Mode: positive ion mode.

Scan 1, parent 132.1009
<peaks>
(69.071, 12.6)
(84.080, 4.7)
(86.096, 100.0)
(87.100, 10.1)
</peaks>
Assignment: Ion C6H14NO2+, likely [M+H]+ of C6H13NO2; structure open. Class: Carboxylic acids and derivatives. Observed at 0.3 min.
Candidates for C6H13NO2 [M+H]+, with the chance of each: 0.18 Isoleucine, CCC(C)C(N)C(=O)O; 0.08 Leucine, CC(C)CC(N)C(=O)O; 0.05 Norleucine, CCCCC(N)C(=O)O; 0.69 not listed
Annotated peaks: 69.071: C5H9+ loss of CH5NO2; 84.080: C5H10N+ loss of CH4O2; 86.096: C5H12N+ loss of CH2O2

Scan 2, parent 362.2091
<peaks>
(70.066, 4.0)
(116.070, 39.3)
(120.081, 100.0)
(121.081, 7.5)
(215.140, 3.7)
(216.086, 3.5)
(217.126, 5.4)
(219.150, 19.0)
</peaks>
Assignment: [M+H]+ of C19H27N3O4; a weak lead is Phe-Val-Pro, CC(C)C(NC(=O)C(N)Cc1ccccc1)C(=O)N1CCCC1C(=O)O or something close to it. Class: Carboxylic acids and derivatives. Observed at 3.2 min.
Candidates for C19H27N3O4 [M+H]+, with the chance of each: 0.09 Phe-Val-Pro, CC(C)C(NC(=O)C(N)Cc1ccccc1)C(=O)N1CCCC1C(=O)O; 0.07 Val-Phe-Pro, CC(C)C(N)C(=O)NC(Cc1ccccc1)C(=O)N1CCCC1C(=O)O; 0.84 not listed
Annotated peaks: 116.070: C5H10NO2+; 120.081: C8H10N+; 219.150: C13H19N2O+ loss of C6H9NO3

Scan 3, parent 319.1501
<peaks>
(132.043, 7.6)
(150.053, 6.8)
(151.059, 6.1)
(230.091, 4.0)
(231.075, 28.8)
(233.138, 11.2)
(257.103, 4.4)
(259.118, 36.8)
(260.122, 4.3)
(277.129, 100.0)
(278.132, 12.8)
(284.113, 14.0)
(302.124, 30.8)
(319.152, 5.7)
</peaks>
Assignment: Best ion formula, uncertain: C14H19N6O3+. Observed at 2.0 min.
Annotated peaks: 231.075: C12H11N2O3+ loss of C2H8N4; 257.103: C13H13N4O2+ loss of CH6N2O; 259.118: C13H15N4O2+ loss of CH4N2O; 277.129: C13H17N4O3+ loss of CH2N2; 284.113: C14H14N5O2+ loss of H2O + NH3; 302.124: C14H16N5O3+ loss of NH3; 319.152: precursor

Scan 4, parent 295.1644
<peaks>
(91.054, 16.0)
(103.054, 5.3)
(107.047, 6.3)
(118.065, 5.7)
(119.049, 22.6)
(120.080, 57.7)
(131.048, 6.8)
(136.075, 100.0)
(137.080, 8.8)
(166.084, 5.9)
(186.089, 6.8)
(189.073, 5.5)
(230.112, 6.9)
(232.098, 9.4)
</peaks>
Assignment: [M+H]+ of C15H22N2O4; a weak lead is H-Tyr-Leu-OH, CC(C)CC(NC(=O)C(N)Cc1ccc(O)cc1)C(=O)O or something close to it. Observed at 1.4 min.
Annotated peaks: 91.054: C7H7+; 103.054: C8H7+ loss of C7H16N2O4; 107.047: C2H7N2O3+ loss of C13H16O; 118.065: C8H8N+ loss of C7H15NO4; 119.049: C8H7O+ loss of C7H16N2O3; 120.080: C8H10N+ loss of C7H13NO4; 131.048: C9H7O+ loss of C6H16N2O3; 136.075: C8H10NO+ loss of C7H13NO3; 232.098: C13H14NO3+ loss of C2H9NO

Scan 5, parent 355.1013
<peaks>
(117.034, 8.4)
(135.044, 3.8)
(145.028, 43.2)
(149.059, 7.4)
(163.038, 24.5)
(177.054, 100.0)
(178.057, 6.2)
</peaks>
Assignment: Likely Chlorogenic Acid, O=C(C=Cc1ccc(O)c(O)c1)OC1CC(O)(C(=O)O)CC(O)C1O or a close isomer (C16H18O9, [M+H]+). Observed at 2.3 min.
Candidates for C16H18O9 [M+H]+, with the chance of each: 0.38 Chlorogenic Acid, O=C(C=Cc1ccc(O)c(O)c1)OC1CC(O)(C(=O)O)CC(O)C1O; 0.03 Cryptochlorogenic acid, O=C(C=Cc1ccc(O)c(O)c1)OC1C(O)CC(O)(C(=O)O)CC1O; 0.03 1-Caffeoylquinic acid, O=C(C=Cc1ccc(O)c(O)c1)OC1(C(=O)O)CC(O)C(O)C(O)C1; 0.56 not listed
Annotated peaks: 117.034: C8H5O+; 145.028: C9H5O2+; 149.059: C9H9O2+; 163.038: C9H7O3+ loss of C7H12O6; 177.054: C10H9O3+ loss of C6H10O6

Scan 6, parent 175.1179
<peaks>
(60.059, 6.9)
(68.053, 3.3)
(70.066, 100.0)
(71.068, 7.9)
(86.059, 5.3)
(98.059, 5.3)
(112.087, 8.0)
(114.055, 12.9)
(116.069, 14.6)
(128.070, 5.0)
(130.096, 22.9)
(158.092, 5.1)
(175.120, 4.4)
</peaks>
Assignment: [M+H]+ of C6H14N4O2, probably Arginine, NC(N)=NCCCC(N)C(=O)O. Class: Carboxylic acids and derivatives. Observed at 0.3 min.
Candidates for C6H14N4O2 [M+H]+, with the chance of each: 0.84 Arginine, NC(N)=NCCCC(N)C(=O)O; 0.16 not listed
Annotated peaks: 70.066: C4H8N+ loss of C2H7N3O2; 86.059: C4H8NO+ loss of C2H7N3O; 98.059: C5H8NO+ loss of CH7N3O; 112.087: C5H10N3+ loss of CH5NO2; 114.055: C5H8NO2+ loss of CH7N3; 130.096: C5H12N3O+ loss of CH3NO; 158.092: C6H12N3O2+ loss of NH3; 175.120: precursor

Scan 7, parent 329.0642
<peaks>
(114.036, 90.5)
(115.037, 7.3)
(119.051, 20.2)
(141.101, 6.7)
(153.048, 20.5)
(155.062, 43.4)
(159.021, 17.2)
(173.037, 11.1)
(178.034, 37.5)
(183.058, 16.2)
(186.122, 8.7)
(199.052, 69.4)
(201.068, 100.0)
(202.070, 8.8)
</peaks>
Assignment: Best ion formula, uncertain: C15H14NaO7+. This ion alone may not settle the call. Observed at 0.9 min.
Annotated peaks: 119.051: C8H7O+

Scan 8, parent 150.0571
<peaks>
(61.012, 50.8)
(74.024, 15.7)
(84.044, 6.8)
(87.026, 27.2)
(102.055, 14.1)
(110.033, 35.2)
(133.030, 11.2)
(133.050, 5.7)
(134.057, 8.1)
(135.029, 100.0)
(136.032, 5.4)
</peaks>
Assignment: Best ion formula, uncertain: C5H12NO2S+. This scan alone may not settle the call. Much of the strong signal is not assigned to this ion. Observed at 0.3 min.

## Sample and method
Source given for the study: food metagenome
Instrument: maXis
Method: dilution 1x
Study: GFOP - subsets - Qemistree
MassIVE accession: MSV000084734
